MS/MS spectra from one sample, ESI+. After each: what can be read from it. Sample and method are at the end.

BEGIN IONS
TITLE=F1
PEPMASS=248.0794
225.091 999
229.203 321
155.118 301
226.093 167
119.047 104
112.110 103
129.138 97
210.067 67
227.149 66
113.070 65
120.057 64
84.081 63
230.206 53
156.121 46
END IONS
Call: Fragments with one fitting formula: 84.081 C5H10N+. Retention 144 s.

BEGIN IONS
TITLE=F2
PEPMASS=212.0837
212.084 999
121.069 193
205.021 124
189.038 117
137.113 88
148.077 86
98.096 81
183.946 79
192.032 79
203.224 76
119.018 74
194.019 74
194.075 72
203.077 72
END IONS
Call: Fragments with one fitting formula: 98.096 C6H12N+. Retention 194 s.

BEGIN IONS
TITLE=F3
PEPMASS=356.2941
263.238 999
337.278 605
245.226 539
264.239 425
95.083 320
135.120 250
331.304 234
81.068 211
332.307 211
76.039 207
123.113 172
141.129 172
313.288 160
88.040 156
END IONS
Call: Precursor loses HNCO to 313.288. Fragments with one fitting formula: 88.040 C3H6NO2+, 76.039 C2H6NO2+. Candidate ion formulas, none certain: C24H38NO+, score 0.35. Retention 404 s.

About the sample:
Source: Homo sapiens
Instrument: impact
Run details: time: day 24; material: feces; method: C18 reverse phase, ESI positive, Maxis Impact HD; clinical group: healthy; extract: ethanol-water (9:1)
Dataset: Malawi Legume Study
Repository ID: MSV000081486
